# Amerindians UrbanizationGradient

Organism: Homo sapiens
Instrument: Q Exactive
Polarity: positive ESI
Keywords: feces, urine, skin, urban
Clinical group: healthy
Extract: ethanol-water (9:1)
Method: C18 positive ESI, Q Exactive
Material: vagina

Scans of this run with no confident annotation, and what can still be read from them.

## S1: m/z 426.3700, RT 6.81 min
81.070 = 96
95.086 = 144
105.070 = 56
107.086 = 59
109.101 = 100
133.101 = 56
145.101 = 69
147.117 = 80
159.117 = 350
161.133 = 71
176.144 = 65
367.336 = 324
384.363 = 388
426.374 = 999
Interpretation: Tentative composition C29H48NO+. Likely class: Steroids and steroid derivatives.
Annotated peaks: 426.374: C29H48NO+ precursor | 384.363: C27H46N+ loss of C2H2O | 367.336: C27H43+ loss of C2H5NO | 176.144: C12H18N+ | 161.133: C12H17+ | 159.117: C12H15+ | 147.117: C11H15+ | 145.101: C11H13+ | 109.101: C8H13+ | 107.086: C8H11+ | 105.070: C8H9+ | 95.086: C7H11+ | 81.070: C6H9+
Structure candidates, most likely first: CC(=O)NC1CCC2(C)C(=CC=C3C2CCC2(C)C3CCC2C(C)CCCC(C)C)C1 as [M+H]+, p=7% | CC(=O)NC1CC2C3CCC(C(C)CCCC(C)C)C3(C)CCC2C2(C)CCC(O)CC12O as [M+H-2H2O]+, p=4% | not listed, p=89%

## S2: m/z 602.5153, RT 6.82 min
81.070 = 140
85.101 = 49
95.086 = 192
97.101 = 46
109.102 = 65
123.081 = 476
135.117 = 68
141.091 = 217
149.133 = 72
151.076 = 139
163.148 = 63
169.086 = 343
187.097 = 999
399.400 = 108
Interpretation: Ion C38H68NO4+, likely [M+NH4]+ of C38H64O4; structure open.
Annotated peaks: 399.400: C29H51+ | 187.097: C9H15O4+ | 169.086: C9H13O3+ | 163.148: C12H19+ | 151.076: C9H11O2+ | 149.133: C11H17+ | 141.091: C8H13O2+ | 135.117: C10H15+ | 109.102: C8H13+ | 97.101: C7H13+ | 95.086: C7H11+ | 85.101: C6H13+ | 81.070: C6H9+

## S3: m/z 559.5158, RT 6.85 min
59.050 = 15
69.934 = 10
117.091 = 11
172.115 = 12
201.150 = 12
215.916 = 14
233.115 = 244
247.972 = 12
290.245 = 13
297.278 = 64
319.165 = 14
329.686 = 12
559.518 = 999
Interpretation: Composition C34H68N2NaO2+; not identified further. This ion alone may not settle the call.

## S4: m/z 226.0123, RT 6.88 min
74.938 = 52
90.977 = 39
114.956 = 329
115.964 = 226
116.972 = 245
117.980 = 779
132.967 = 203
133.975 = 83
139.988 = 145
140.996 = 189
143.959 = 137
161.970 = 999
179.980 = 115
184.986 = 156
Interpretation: Reads as inorganic or metal-containing ion.

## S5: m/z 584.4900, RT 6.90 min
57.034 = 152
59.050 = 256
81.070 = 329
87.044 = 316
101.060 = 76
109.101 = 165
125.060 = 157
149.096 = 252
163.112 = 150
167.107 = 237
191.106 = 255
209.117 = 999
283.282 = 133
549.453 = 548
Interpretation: Precursor loses H2O + NH3 to 549.453. Ranked ion formulas (unconfirmed): C34H66NO6+ (score 0.62, explains 96%). Top candidate: [M+NH4]+ of C34H62O6. Under C34H66NO6+: fragments: 549.453 C34H61O5+, 209.117 C12H17O3+, 191.106 C12H15O2+, 167.107 C10H15O2+, 163.112 C11H15O+, 149.096 C10H13O+, 125.060 C7H9O2+, 109.101 C8H13+, 101.060 C5H9O2+, 87.044 C4H7O2+, 81.070 C6H9+, 59.050 C3H7O+, 57.034 C3H5O+.

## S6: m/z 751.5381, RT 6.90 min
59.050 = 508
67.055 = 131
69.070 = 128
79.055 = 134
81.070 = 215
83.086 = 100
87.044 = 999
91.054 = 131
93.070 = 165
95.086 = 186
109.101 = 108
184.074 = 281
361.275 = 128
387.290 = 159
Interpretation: Low-mass fragments fit 109.101 C8H13+, 95.086 C7H11+, 93.070 C7H9+, 91.054 C7H7+, 87.044 C4H7O2+, 83.086 C6H11+, 81.070 C6H9+, 79.055 C6H7+, 69.070 C5H9+, 67.055 C5H7+, 59.050 C3H7O+. Ranked ion formulas (unconfirmed): C43H75O10+ (score 0.17, explains 96%).

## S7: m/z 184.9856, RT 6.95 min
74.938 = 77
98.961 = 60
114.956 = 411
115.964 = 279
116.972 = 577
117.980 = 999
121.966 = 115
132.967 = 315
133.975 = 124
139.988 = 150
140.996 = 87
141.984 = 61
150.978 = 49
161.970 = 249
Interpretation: Reads as inorganic or metal-containing ion.

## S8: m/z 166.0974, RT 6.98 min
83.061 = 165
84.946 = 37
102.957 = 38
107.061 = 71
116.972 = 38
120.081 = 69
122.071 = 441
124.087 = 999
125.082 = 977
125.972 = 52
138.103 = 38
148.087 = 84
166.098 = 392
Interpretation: Ion C8H12N3O+, likely [M+H]+ of C8H11N3O; structure open.
Annotated peaks: 166.098: C8H12N3O+ precursor | 148.087: C8H10N3+ loss of H2O | 124.087: C6H10N3+ loss of C2H2O | 122.071: C6H8N3+ loss of C2H4O | 107.061: C6H7N2+ loss of C2H5NO | 83.061: C4H7N2+ loss of C4H5NO
Structure candidates for C8H11N3O [M+H]+, most likely first: N-[(2-methylpyrimidin-4-yl)methyl]acetamide, CC(=O)NCc1ccnc(C)n1, p=5% | CC(=O)Cc1cnc(C)nc1N (in silico), p=5% | Cc1ncc(CCC=O)c(N)n1 (in silico), p=3% | not listed, p=87%

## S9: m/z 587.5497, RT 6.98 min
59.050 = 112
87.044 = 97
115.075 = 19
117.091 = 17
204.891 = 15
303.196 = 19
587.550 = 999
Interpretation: Tentatively N-[2-(hexadecanoylamino)ethyl]octadecanamide, CCCCCCCCCCCCCCCCCC(=O)NCCNC(=O)CCCCCCCCCCCCCCC or a related isomer (C36H72N2O2, [M+Na]+). This ion alone may not settle the call.
Annotated peaks: 587.550: C36H72N2NaO2+ precursor | 117.091: C6H13O2+ | 115.075: C6H11O2+ | 87.044: C4H7O2+ | 59.050: C3H7O+

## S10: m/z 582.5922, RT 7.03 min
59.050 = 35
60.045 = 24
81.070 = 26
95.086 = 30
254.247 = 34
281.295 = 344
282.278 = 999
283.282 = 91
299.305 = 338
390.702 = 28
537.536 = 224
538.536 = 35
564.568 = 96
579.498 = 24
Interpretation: Tentative composition C36H76N3O2+.
Annotated peaks: 537.536: C34H69N2O2+ loss of C2H7N | 299.305: C18H39N2O+ | 282.278: C18H36NO+ | 281.295: C18H37N2+
Structure candidates for C36H72N2O2 [M+NH4]+, most likely first: N-[2-(hexadecanoylamino)ethyl]octadecanamide, CCCCCCCCCCCCCCCCCC(=O)NCCNC(=O)CCCCCCCCCCCCCCC, p=16% | not listed, p=84%

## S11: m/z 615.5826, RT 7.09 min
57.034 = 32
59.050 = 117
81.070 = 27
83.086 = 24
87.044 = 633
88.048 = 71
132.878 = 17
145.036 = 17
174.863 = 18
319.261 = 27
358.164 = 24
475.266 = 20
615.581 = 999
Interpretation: Tentatively CCCCCCCCCCCCCCCCCC(=O)NCCNC(=O)CCCCCCCCCCCCCCCCC or a related isomer (C38H76N2O2, [M+Na]+). Likely class: Fatty Acyls. This ion alone may not settle the call.
Annotated peaks: 615.581: C38H76N2NaO2+ precursor | 319.261: C19H36NaO2+ | 87.044: C4H7O2+ | 81.070: C6H9+ | 59.050: C3H7O+ | 57.034: C3H5O+

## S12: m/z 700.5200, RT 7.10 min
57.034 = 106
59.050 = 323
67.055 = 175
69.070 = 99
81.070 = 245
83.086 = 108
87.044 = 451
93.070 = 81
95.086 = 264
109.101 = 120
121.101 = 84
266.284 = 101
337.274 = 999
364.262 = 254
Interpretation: Low-mass fragments fit 109.101 C8H13+, 95.086 C7H11+, 93.070 C7H9+, 87.044 C4H7O2+, 83.086 C6H11+, 81.070 C6H9+, 69.070 C5H9+, 67.055 C5H7+, 59.050 C3H7O+, 57.034 C3H5O+. Ranked ion formulas (unconfirmed): C35H74NO12+ (score 0.15, explains 97%).

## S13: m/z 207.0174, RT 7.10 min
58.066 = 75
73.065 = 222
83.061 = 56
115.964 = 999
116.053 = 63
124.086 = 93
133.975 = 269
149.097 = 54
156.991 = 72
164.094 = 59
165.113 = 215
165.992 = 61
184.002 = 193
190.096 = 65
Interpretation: Reads as inorganic or metal-containing ion. A better scan would help confirm this.

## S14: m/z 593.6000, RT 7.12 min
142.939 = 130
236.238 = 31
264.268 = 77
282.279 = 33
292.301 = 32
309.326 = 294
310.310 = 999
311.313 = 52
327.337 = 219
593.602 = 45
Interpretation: Likely CCCCCCCCCCCCCCCCCC(=O)NCCNC(=O)CCCCCCCCCCCCCCCCC or a close isomer (C38H76N2O2, [M+H]+). Likely class: Fatty Acyls.
Annotated peaks: 593.602: C38H77N2O2+ precursor | 327.337: C20H43N2O+ | 310.310: C20H40NO+ | 309.326: C20H41N2+ | 264.268: C18H34N+
Structure candidates for C38H76N2O2 [M+H]+, most likely first: CCCCCCCCCCCCCCCCCC(=O)NCCNC(=O)CCCCCCCCCCCCCCCCC, p=74% | not listed, p=26%

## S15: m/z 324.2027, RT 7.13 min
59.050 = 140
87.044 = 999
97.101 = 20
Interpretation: Ion C14H30NO7+, likely [M+NH4]+ of C14H26O7; structure open.
Annotated peaks: 87.044: C4H7O2+ | 59.050: C3H7O+

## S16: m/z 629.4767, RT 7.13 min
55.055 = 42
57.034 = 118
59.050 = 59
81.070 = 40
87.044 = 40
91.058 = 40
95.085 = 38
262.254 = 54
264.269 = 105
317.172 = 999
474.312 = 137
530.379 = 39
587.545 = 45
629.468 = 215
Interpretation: Tentative composition C37H66NaO6+. This ion alone may not settle the call.
Annotated peaks: 317.172: C17H26NaO4+ | 87.044: C4H7O2+ | 81.070: C6H9+ | 59.050: C3H7O+ | 57.034: C3H5O+ | 55.055: C4H7+

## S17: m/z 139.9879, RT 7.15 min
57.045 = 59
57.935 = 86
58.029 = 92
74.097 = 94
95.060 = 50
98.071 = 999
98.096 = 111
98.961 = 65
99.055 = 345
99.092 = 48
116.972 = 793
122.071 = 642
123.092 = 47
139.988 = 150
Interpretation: Reads as inorganic or metal-containing ion. A better scan would help confirm this.

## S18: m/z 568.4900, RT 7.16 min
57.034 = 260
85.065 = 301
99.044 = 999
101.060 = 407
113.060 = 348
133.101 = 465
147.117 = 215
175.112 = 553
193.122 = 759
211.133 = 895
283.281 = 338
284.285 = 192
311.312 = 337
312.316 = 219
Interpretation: Tentative composition C34H66NO5+. A better scan would help confirm this.
Annotated peaks: 211.133: C12H19O3+ | 193.122: C12H17O2+ | 175.112: C12H15O+ | 147.117: C11H15+ | 113.060: C6H9O2+ | 101.060: C5H9O2+ | 99.044: C5H7O2+ | 85.065: C5H9O+ | 57.034: C3H5O+
Structure candidates for C34H65NO5 [M+H]+, most likely first: CC(C)CCCCCCCCCCCC(=O)OC(CCCCCCCCCCCC(C)C)CC(=O)NCC(=O)O, p=26% | not listed, p=74%

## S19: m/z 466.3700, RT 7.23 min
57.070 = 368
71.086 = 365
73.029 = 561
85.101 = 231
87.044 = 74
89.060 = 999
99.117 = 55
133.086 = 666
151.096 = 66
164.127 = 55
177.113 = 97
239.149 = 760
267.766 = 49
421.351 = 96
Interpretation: Low-mass fragments fit 164.127 C7H18NO3+, 99.117 C7H15+, 89.060 C4H9O2+, 87.044 C4H7O2+, 85.101 C6H13+, 73.029 C3H5O2+, 71.086 C5H11+, 57.070 C4H9+. Possible markers: 89.060 (polyethylene glycol unit).

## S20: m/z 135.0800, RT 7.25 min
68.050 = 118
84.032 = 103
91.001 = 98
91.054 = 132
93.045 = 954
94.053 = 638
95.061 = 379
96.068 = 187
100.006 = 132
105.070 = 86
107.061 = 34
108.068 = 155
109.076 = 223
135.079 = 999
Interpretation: Precursor loses HCN to 108.068. Low-mass fragments fit 105.070 C8H9+, 95.061 C5H7N2+, 93.045 C5H5N2+, 91.054 C7H7+, 68.050 C4H6N+.

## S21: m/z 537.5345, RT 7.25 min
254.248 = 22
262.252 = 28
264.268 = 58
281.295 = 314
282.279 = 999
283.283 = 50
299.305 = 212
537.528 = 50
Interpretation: Tentatively N-[2-(hexadecanoylamino)ethyl]hexadecanamide, CCCCCCCCCCCCCCCC(=O)NCCNC(=O)CCCCCCCCCCCCCCC or a related isomer (C34H68N2O2, [M+H]+). Likely class: Fatty Acyls.
Annotated peaks: 299.305: C18H39N2O+ | 282.279: C18H36NO+ | 281.295: C18H37N2+ | 264.268: C18H34N+
Structure candidates for C34H68N2O2 [M+H]+, most likely first: N-[2-(hexadecanoylamino)ethyl]hexadecanamide, CCCCCCCCCCCCCCCC(=O)NCCNC(=O)CCCCCCCCCCCCCCC, p=68% | not listed, p=32%

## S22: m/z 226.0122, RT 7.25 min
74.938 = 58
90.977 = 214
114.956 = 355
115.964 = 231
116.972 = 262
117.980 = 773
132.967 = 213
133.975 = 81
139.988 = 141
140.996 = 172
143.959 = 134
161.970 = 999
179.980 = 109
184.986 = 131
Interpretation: Reads as inorganic or metal-containing ion.

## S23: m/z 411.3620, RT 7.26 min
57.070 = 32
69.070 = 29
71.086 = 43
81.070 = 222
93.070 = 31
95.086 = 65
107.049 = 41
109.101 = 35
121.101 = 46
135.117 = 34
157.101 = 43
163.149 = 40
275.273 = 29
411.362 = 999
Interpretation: Ion C29H47O+, likely [M+H]+ of C29H46O; structure open. Likely class: Steroids and steroid derivatives.
Annotated peaks: 411.362: C29H47O+ precursor | 275.273: C20H35+ | 163.149: C12H19+ | 157.101: C12H13+ | 135.117: C10H15+ | 109.101: C8H13+ | 107.049: C7H7O+ | 95.086: C7H11+ | 93.070: C7H9+ | 81.070: C6H9+ | 71.086: C5H11+ | 69.070: C5H9+ | 57.070: C4H9+
Structure candidates, most likely first: Stigmasta-3,5-dien-7-one, CCC(CCC(C)C1CCC2C3C(=O)C=C4C=CCCC4(C)C3CCC12C)C(C)C as [M+H]+, p=32% | CCC(CCC(C)C1CCC2C3C(=O)C=C4CC(O)CCC4(C)C3CCC12C)C(C)C as [M+H-H2O]+, p=6% | Stigmasta-4,6-dien-3-one, CCC(CCC(C)C1CCC2C3C=CC4=CC(=O)CCC4(C)C3CCC12C)C(C)C as [M+H]+, p=4% | not listed, p=58%

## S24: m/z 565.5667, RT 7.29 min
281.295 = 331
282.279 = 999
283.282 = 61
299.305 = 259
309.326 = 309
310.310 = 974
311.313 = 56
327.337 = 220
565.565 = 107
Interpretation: Likely N-[2-(hexadecanoylamino)ethyl]octadecanamide, CCCCCCCCCCCCCCCCCC(=O)NCCNC(=O)CCCCCCCCCCCCCCC or a close isomer (C36H72N2O2, [M+H]+). Likely class: Fatty Acyls.
Annotated peaks: 565.565: C36H73N2O2+ precursor | 327.337: C20H43N2O+ | 310.310: C20H40NO+ | 309.326: C20H41N2+ | 299.305: C18H39N2O+ | 282.279: C18H36NO+ | 281.295: C18H37N2+
Structure candidates for C36H72N2O2 [M+H]+, most likely first: N-[2-(hexadecanoylamino)ethyl]octadecanamide, CCCCCCCCCCCCCCCCCC(=O)NCCNC(=O)CCCCCCCCCCCCCCC, p=73% | not listed, p=27%

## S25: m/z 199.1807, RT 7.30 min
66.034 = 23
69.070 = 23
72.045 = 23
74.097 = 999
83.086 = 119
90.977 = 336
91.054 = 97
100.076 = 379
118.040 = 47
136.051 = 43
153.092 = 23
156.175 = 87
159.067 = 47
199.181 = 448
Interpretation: Ion C11H23N2O+, likely [M+H]+ of C11H22N2O; structure open. Likely class: Organic carbonic acids and derivatives.
Annotated peaks: 199.181: C11H23N2O+ precursor | 156.175: C10H22N+ loss of HNCO | 100.076: C5H10NO+ loss of C6H13N | 91.054: C7H7+ | 83.086: C6H11+ | 74.097: C4H12N+
Structure candidates for C11H22N2O [M+H]+, most likely first: 3-cyclohexyl-1,1-diethylurea, CCN(CC)C(=O)NC1CCCCC1, p=37% | not listed, p=63%

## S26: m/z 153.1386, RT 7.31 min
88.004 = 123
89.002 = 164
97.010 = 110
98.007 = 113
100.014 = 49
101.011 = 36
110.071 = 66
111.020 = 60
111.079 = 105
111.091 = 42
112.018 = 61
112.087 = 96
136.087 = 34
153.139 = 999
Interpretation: Composition C9H17N2+; not identified further. This ion alone may not settle the call.

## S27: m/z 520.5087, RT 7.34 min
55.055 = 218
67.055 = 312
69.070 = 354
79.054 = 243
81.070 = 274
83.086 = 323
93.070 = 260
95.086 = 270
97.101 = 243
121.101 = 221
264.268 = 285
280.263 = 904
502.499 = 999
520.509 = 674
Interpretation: Ion C34H66NO2+, likely [M+H-H2O]+ of C34H67NO3; structure open.
Annotated peaks: 520.509: C34H66NO2+ precursor | 502.499: C34H64NO+ loss of H2O | 280.263: C18H34NO+ | 264.268: C18H34N+ | 97.101: C7H13+ | 95.086: C7H11+ | 93.070: C7H9+ | 83.086: C6H11+ | 81.070: C6H9+ | 79.054: C6H7+ | 69.070: C5H9+ | 67.055: C5H7+ | 55.055: C4H7+

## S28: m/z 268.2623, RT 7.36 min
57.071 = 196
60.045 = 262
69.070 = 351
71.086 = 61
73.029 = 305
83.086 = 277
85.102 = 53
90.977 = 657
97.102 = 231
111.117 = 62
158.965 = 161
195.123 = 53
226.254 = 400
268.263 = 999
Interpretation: Tentative composition C17H34NO+.
Annotated peaks: 268.263: C17H34NO+ precursor | 226.254: C15H32N+ loss of C2H2O | 111.117: C8H15+ | 97.102: C7H13+ | 85.102: C6H13+ | 83.086: C6H11+ | 71.086: C5H11+ | 69.070: C5H9+ | 60.045: C2H6NO+ | 57.071: C4H9+
Structure candidates for C17H33NO [M+H]+, most likely first: N-[(E)-pentadec-2-enyl]acetamide, CCCCCCCCCCCCC=CCNC(C)=O, p=37% | not listed, p=63%

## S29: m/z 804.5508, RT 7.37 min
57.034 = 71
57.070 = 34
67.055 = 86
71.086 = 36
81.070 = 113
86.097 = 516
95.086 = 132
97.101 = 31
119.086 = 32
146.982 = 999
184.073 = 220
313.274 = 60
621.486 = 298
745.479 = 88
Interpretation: Ion C44H80NNaO8P+, likely [M+Na]+ of C44H80NO8P; structure open.
Annotated peaks: 745.479: C41H71NaO8P+ loss of C3H9N | 313.274: C19H37O3+ | 146.982: C2H5NaO4P+ | 95.086: C7H11+ | 86.097: C5H12N+ | 81.070: C6H9+ | 67.055: C5H7+ | 57.034: C3H5O+
